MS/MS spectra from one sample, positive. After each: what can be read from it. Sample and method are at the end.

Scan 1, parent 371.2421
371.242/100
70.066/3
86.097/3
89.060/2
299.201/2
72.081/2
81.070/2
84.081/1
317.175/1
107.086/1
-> By mass alone: 107.086 C8H11+, 89.060 C4H9O2+, 86.097 C5H12N+, 84.081 C5H10N+, 81.070 C6H9+, 72.081 C4H10N+, 70.066 C4H8N+. Formula: undetermined. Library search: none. RT 2.9 min.

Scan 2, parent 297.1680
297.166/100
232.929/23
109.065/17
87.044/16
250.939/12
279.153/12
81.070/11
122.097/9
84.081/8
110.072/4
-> By mass alone: 122.097 C8H12N+, 87.044 C4H7O2+, 84.081 C5H10N+, 81.070 C6H9+. Formula: undetermined. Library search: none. RT 2.9 min.

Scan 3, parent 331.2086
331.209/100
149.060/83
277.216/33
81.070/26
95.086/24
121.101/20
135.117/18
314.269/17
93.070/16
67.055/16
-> By mass alone: 135.117 C10H15+, 121.101 C9H13+, 95.086 C7H11+, 93.070 C7H9+, 81.070 C6H9+, 67.055 C5H7+. Formula: undetermined. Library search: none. RT 3.0 min.

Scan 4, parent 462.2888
150.058/100 (C5H12NO2S+)
133.032/40 (C5H9O2S+)
104.053/38 (C4H10NS+)
56.050/10 (C3H6N+)
151.062/5
125.096/5 (C8H13O+)
102.055/5 (C4H8NO2+)
189.112/4 (C9H17O4+)
97.101/4 (C7H13+)
-> Best ion formula, uncertain: C23H44NO6S+. Confidence 0.72. RT 3.0 min.

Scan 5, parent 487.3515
487.350/100 (C27H48N2NaO4+ precursor)
175.119/34
116.071/33 (C5H10NO2+)
140.068/33 (C5H11NNaO2+)
70.065/24 (C4H8N+)
60.056/15
177.055/15 (C10H9O3+)
158.093/13
86.097/12 (C5H12N+)
72.081/10 (C4H10N+)
-> Likely 1,3-diaminopropane-CA, CC(CCC(=O)NCCCN)C1CCC2C3C(O)CC4CC(O)CCC4(C)C3CC(O)C12C or a close isomer (C27H48N2O4, [M+Na]+). Class: Steroids and steroid derivatives. This ion alone may not settle the call. Confidence 0.71. RT 3.0 min.

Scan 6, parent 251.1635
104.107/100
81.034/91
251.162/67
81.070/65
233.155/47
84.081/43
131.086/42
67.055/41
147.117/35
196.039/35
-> By mass alone: 147.117 C11H15+, 131.086 C10H11+, 104.107 C5H14NO+, 84.081 C5H10N+, 81.070 C6H9+, 67.055 C5H7+. Formula: undetermined. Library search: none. RT 3.0 min.

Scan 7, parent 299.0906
130.065/100
107.049/87 (C7H7O+)
253.086/17 (C16H13O3+ loss of CH2O2)
239.070/10 (C15H11O3+ loss of C2H4O2)
281.081/9 (C17H13O4+ loss of H2O)
108.053/6
193.050/4 (C10H9O4+)
-> Likely formula C17H14O5 ([M+H]+, ion C17H15O5+). Confidence 0.89. RT 3.0 min.
Candidates for C17H14O5 [M+H]+, with the chance of each: O=C1C=C(c2ccc(O)cc2O)C(Cc2ccc(O)cc2)O1: 50%; Eutypoid D, O=C1OCC(Cc2ccc(O)cc2)=C1c1cc(O)cc(O)c1: 4%; O=C(O)C=C1c2ccc(O)cc2OC1Cc1ccc(O)cc1: 4%; other: 42%

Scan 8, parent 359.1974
342.170/100 (C20H24NO4+ loss of NH3)
359.196/25 (C20H27N2O4+ precursor)
324.159/24 (C20H22NO3+ loss of H2O + NH3)
286.180/23 (C18H24NO2+ loss of C2H3NO2)
343.174/21
180.081/20 (C13H10N+)
144.081/15 (C10H10N+)
86.097/13 (C5H12N+)
282.149/7 (C18H20NO2+ loss of C2H7NO2)
130.065/7 (C9H8N+)
-> Likely formula C20H26N2O4 ([M+H]+, ion C20H27N2O4+). Confidence 0.80. RT 3.0 min.
Candidates for C20H26N2O4 [M+H]+, with the chance of each: O=C(O)CCCCCCCC1NC(C(=O)O)Cc2c1[nH]c1ccccc21 (in silico): 17%; other: 83%

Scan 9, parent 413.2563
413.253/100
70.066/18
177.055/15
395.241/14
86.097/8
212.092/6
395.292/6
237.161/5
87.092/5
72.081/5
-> By mass alone: 87.092 C4H11N2+, 86.097 C5H12N+, 72.081 C4H10N+, 70.066 C4H8N+. Formula: undetermined. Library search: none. RT 3.0 min.

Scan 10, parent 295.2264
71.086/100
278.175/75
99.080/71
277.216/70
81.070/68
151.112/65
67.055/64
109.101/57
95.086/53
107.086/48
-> Neutral losses: H2O to 277.216. By mass alone: 109.101 C8H13+, 107.086 C8H11+, 95.086 C7H11+, 81.070 C6H9+, 71.086 C5H11+, 67.055 C5H7+. Formula: undetermined. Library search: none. RT 3.0 min.

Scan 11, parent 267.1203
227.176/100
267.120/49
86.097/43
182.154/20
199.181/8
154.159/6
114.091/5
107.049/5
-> By mass alone: 86.097 C5H12N+. Formula: undetermined. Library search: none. RT 3.0 min.

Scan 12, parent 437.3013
123.055/100 (C6H7N2O+)
437.302/49 (C24H41N2O5+ precursor)
187.108/12 (C8H15N2O3+)
70.066/11 (C4H8N+)
72.081/7 (C4H10N+)
124.059/5
95.086/4 (C7H11+)
86.097/4 (C5H12N+)
-> Best ion formula, uncertain: C24H41N2O5+. A better scan would help confirm this. Confidence 0.69. RT 3.0 min.

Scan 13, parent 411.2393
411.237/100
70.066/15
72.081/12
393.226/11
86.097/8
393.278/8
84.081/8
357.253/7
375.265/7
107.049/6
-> By mass alone: 86.097 C5H12N+, 84.081 C5H10N+, 72.081 C4H10N+, 70.066 C4H8N+. Formula: undetermined. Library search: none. RT 3.0 min.

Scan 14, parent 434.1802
107.049/100 (C7H7O+)
321.111/18 (C20H17O4+)
203.070/18 (C12H11O3+)
123.055/15
86.097/13
257.081/12 (C15H13O4+)
275.092/11 (C15H15O5+)
215.071/9 (C13H11O3+)
84.081/9
180.102/9 (C10H14NO2+)
-> Likely formula C22H24O8 ([M+NH4]+, ion C22H28NO8+). A better scan would help confirm this. Confidence 0.89. RT 3.0 min.

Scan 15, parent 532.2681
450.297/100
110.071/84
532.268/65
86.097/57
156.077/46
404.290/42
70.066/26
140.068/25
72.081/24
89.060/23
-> By mass alone: 89.060 C4H9O2+, 86.097 C5H12N+, 72.081 C4H10N+, 70.066 C4H8N+. Formula: undetermined. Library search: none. RT 3.0 min.

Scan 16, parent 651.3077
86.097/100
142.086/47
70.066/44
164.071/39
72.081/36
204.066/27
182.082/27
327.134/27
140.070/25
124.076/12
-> By mass alone: 86.097 C5H12N+, 72.081 C4H10N+, 70.066 C4H8N+. Formula: undetermined. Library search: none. RT 3.0 min.

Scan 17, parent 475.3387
293.211/100
311.221/93 (C18H31O4+)
84.081/79 (C5H10N+)
271.201/74 (C14H27N2O3+)
130.087/72 (C6H12NO2+)
147.113/48 (C6H15N2O2+)
173.117/39 (C9H17O3+)
139.112/37 (C9H15O+)
189.124/36 (C8H17N2O3+)
211.133/31 (C12H19O3+)
-> Best ion formula, uncertain: C24H47N2O7+. Confidence 0.59. RT 3.0 min.

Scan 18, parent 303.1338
261.160/100
285.123/95 (C16H17N2O3+ loss of H2O)
120.081/87 (C8H10N+)
257.129/76 (C15H17N2O2+ loss of CH2O2)
86.097/24 (C5H12N+)
180.102/23 (C10H14NO2+)
262.163/23
243.113/22 (C14H15N2O2+ loss of C2H4O2)
286.127/19
303.134/17 (C16H19N2O4+ precursor)
-> Likely formula C16H18N2O4 ([M+H]+, ion C16H19N2O4+). A better scan would help confirm this. Confidence 0.87. RT 3.1 min.

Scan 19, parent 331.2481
149.060/100 (C9H9O2+)
133.065/85 (C9H9O+)
107.049/42 (C7H7O+)
297.112/39
295.096/35
315.122/33
277.086/29
95.086/27 (C7H11+)
121.101/26 (C9H13+)
277.216/26 (C18H29O2+ loss of 3 H2O)
-> Best ion formula, uncertain: C18H35O5+. Confidence 0.50. RT 3.1 min.

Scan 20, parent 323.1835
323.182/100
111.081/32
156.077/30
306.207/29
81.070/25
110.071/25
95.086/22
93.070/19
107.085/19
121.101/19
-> By mass alone: 121.101 C9H13+, 107.085 C8H11+, 95.086 C7H11+, 93.070 C7H9+, 81.070 C6H9+. Formula: undetermined. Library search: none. RT 3.1 min.

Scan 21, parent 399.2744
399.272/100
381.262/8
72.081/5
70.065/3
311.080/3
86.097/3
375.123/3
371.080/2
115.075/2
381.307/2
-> By mass alone: 86.097 C5H12N+, 72.081 C4H10N+, 70.065 C4H8N+. Formula: undetermined. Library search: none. RT 3.1 min.

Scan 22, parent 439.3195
124.039/100 (C6H6NO2+)
131.118/59 (C6H15N2O+)
114.091/58 (C6H12NO+)
421.308/44 (C24H41N2O4+ loss of H2O)
157.097/39 (C7H13N2O2+)
403.296/36 (C24H39N2O3+ loss of 2 H2O)
255.174/34
81.070/23 (C6H9+)
72.081/21 (C4H10N+)
95.086/21 (C7H11+)
-> Best ion formula, uncertain: C24H43N2O5+. A better scan would help confirm this. Confidence 0.65. RT 3.1 min.

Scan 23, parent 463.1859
463.184/100 (C24H28N2NaO6+ precursor)
150.059/35
104.053/14
86.097/14 (C5H12N+)
110.071/11
133.032/11
156.078/9 (C9H11NNa+)
152.057/5
109.101/5 (C8H13+)
72.081/5 (C4H10N+)
-> Best ion formula, uncertain: C24H28N2NaO6+. A better scan would help confirm this. Confidence 0.79. RT 3.2 min.

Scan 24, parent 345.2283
60.045/100
291.195/97 (C18H27O3+ loss of 3 H2O)
123.081/43 (C8H11O+)
149.096/27 (C10H13O+)
292.199/17
273.184/16 (C18H25O2+ loss of H8O4)
173.117/14 (C9H17O3+)
81.070/12 (C6H9+)
95.086/11 (C7H11+)
99.081/11 (C6H11O+)
-> Likely formula C18H32O6 ([M+H]+, ion C18H33O6+). Confidence 0.88. RT 3.2 min.
Candidates for C18H32O6 [M+H]+, with the chance of each: delta14-10-PhytoF, CCC(O)C=CC1OC(C(O)CCCCCCCC(=O)O)CC1O: 6%; FA 18:2+4O, CCC(O)C1CC(O)C(C=CC(O)CCCCCCCC(=O)O)O1: 5%; delta14-9-PhytoF, CCC(O)C=CC(O)C1CC(O)C(CCCCCCCC(=O)O)O1: 4%; other: 85%

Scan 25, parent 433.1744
433.174/100 (C23H26N2NaO5+ precursor)
124.039/100 (C6H6NO2+)
123.055/93 (C6H7N2O+)
146.081/24 (C6H12NO3+)
81.070/16 (C6H9+)
69.070/12 (C5H9+)
125.096/12 (C8H13O+)
107.086/12 (C8H11+)
93.070/12 (C7H9+)
119.086/10 (C9H11+)
-> Tentatively COc1cc(C=CC(=O)NCCCCNC(=O)C=Cc2ccc(O)cc2)ccc1O (C23H26N2O5, [M+Na]+). Class: Cinnamic acids and derivatives. This ion alone may not settle the call. Confidence 0.64. RT 3.2 min.

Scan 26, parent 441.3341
177.055/100 (C10H9O3+)
265.155/27
145.029/20 (C9H5O2+)
178.058/10
131.118/5
405.313/4
72.081/4
114.091/4
-> Best ion formula, uncertain: C29H45O3+. This spectrum alone may not be enough to confirm it. Confidence 0.58. RT 3.2 min.

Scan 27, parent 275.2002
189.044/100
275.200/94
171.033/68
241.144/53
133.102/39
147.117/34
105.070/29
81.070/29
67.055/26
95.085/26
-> Ion formula C18H27O2+; adduct and structure open. A better scan would help confirm this. RT 3.2 min.

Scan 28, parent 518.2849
104.107/100 (C5H14NO+)
335.220/23 (C18H32NaO4+)
86.097/21 (C5H12N+)
146.982/17 (C2H5NaO4P+)
140.068/7 (C5H11NNaO2+)
84.081/6 (C5H10N+)
70.066/6 (C4H8N+)
72.081/5 (C4H10N+)
-> Likely formula C23H46NO8P ([M+Na]+, ion C23H46NNaO8P+). Class: Glycerophospholipids. A better scan would help confirm this. Confidence 0.76. RT 3.2 min.

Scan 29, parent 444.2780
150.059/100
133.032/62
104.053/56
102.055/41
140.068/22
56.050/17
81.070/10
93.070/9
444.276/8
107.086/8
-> Tentative formulas, best first: C23H42NO5S+, score 0.65. If C23H42NO5S+: main product ions: 150.059 C5H12NO2S+, 133.032 C5H9O2S+, 107.086 C8H11+, 104.053 C4H10NS+, 102.055 C4H8NO2+, 93.070 C7H9+, 81.070 C6H9+, 56.050 C3H6N+. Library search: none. RT 3.2 min.

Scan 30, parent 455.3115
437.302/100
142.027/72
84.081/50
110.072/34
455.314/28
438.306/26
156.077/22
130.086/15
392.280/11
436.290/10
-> Neutral losses: H2O to 437.302. By mass alone: 84.081 C5H10N+. Formula: undetermined. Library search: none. RT 3.3 min.

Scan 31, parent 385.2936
385.293/100 (C22H41O5+ precursor)
59.050/30 (C3H7O+)
117.091/13 (C6H13O2+)
175.133/4 (C9H19O3+)
57.034/3 (C3H5O+)
95.086/3 (C7H11+)
86.097/2
81.070/1 (C6H9+)
366.230/1
270.171/1
-> Best ion formula, uncertain: C22H41O5+. A better scan would help confirm this. Confidence 0.71. RT 3.3 min.

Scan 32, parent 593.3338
344.173/100 (C19H24N2O4+•)
343.166/37 (C19H23N2O4+)
345.177/19
593.334/18 (C33H45N4O6+ precursor)
468.249/9 (C26H34N3O5+)
469.256/7 (C28H37O6+)
285.159/6 (C17H21N2O2+)
-> Likely formula C33H44N4O6 ([M+H]+, ion C33H45N4O6+). Class: Tetrapyrroles and derivatives. Confidence 0.74. RT 3.3 min.
Candidates for C33H44N4O6 [M+H]+, with the chance of each: CCC1=C(C)C(Cc2[nH]c(C=C3N=C(CC4NC(=O)C(C)C4CC)C(C)=C3CCC(=O)O)c(CCC(=O)O)c2C)NC1=O (in silico): 16%; other: 84%

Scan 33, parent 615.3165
202.084/100 (C10H13NNaO2+)
615.315/53 (C33H44N4NaO6+ precursor)
313.152/36
190.084/35 (C9H13NNaO2+)
366.155/34
148.074/25 (C7H11NNaO+)
325.151/23
315.168/20
365.147/18
491.237/18 (C26H34N3NaO5+•)
-> Tentatively Urobilinogen, CCC1=C(C)C(Cc2[nH]c(Cc3[nH]c(CC4NC(=O)C(C)=C4CC)c(C)c3CCC(=O)O)c(CCC(=O)O)c2C)NC1=O (C33H44N4O6, [M+Na]+). Class: Tetrapyrroles and derivatives. Confidence 0.64. RT 3.3 min.
Candidates for C33H44N4O6 [M+Na]+, with the chance of each: Urobilinogen, CCC1=C(C)C(Cc2[nH]c(Cc3[nH]c(CC4NC(=O)C(C)=C4CC)c(C)c3CCC(=O)O)c(CCC(=O)O)c2C)NC1=O: 64%; CCC1=C(C)C(Cc2[nH]c(Cc3[nH]c(CC4NC(=O)C(CC)=C4C)c(C)c3CCC(=O)O)c(CCC(=O)O)c2C)NC1=O: 4%; other: 32%

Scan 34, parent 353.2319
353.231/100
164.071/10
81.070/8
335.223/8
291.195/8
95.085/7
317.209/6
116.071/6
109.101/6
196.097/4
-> Neutral losses: H2O to 335.223, 2 H2O to 317.209. By mass alone: 116.071 C5H10NO2+, 109.101 C8H13+, 95.085 C7H11+, 81.070 C6H9+. Formula: undetermined. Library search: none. RT 3.3 min.

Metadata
Organism: Mus musculus
MS platform: Q Exactive
This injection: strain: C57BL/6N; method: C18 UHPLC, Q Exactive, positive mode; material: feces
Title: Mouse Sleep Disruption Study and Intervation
Tags: Sleep Disruption
Repository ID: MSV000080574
